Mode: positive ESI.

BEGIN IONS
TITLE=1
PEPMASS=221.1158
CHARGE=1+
43.0539 37 C3H7+
69.0698 24 C5H9+
79.0527 32
81.0693 100 C6H9+
93.0695 47 C7H9+
105.0700 20 C8H9+
107.0850 71 C8H11+
109.0992 23
119.0854 23 C9H11+
135.1167 29 C10H15+ (loss of CH3NaO3)
END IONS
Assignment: Best ion formula, uncertain: C11H18NaO3+. Retention time: 5.7 min.

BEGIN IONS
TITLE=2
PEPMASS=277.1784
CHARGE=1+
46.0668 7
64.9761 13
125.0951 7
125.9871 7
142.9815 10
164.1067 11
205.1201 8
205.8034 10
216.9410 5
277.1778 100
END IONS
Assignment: Best ion formula, uncertain: C15H26NaO3+. Retention time: 5.7 min.

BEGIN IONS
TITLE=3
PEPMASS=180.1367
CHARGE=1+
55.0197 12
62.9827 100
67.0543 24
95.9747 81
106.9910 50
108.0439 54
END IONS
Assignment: Composition C9H19NNaO+; not identified further. Another ion of the same compound would help confirm this. Much of the strong signal is not assigned to this ion. Retention time: 5.8 min.

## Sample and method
Preparation in this study: Apple peel and flesh extracted together with methanol; reverse-phase C18 LC, Agilent 6545 Q-TOF, positive ESI, iterative data-dependent MS/MS at 20 and 40 eV collision energy.
Sample: run type: pooled QC; method: positive ESI, C18, iterative data-dependent MS/MS, collision energy 20 eV
Study: Apple Fruit Methanolic Extraction of Metabolites - Data Dependent LC-MSMS
MassIVE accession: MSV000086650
